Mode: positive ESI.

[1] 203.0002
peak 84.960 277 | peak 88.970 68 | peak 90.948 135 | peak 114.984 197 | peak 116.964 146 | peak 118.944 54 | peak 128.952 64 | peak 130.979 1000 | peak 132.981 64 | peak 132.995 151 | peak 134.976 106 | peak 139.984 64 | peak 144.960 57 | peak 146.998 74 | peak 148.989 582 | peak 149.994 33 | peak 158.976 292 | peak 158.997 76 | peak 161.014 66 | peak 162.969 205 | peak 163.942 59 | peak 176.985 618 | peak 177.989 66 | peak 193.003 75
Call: Reads as inorganic or metal-containing ion. Estimated probability 0.80. tR 33 s.

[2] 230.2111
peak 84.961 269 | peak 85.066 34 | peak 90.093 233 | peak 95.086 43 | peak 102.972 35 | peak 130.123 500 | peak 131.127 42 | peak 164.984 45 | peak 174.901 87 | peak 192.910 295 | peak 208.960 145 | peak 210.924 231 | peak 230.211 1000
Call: Ion C13H28NO2+, likely [M+H]+ of C13H27NO2; structure open. tR 53 s.

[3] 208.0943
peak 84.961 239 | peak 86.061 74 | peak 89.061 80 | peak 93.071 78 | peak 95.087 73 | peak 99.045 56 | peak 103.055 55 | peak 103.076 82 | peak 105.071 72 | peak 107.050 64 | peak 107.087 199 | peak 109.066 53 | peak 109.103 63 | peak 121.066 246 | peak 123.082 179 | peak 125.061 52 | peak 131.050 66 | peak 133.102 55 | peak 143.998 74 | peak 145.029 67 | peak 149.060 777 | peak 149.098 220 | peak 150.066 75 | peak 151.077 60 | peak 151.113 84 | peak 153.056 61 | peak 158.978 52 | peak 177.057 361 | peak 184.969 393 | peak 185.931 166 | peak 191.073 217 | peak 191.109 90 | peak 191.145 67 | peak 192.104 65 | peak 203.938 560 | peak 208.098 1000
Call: Best ion formula, uncertain: C11H14NO3+. Some main peaks are unassigned, so the spectrum may be mixed. tR 86 s.

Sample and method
Source: Homo sapiens
Instrument: Q Exactive
Preparation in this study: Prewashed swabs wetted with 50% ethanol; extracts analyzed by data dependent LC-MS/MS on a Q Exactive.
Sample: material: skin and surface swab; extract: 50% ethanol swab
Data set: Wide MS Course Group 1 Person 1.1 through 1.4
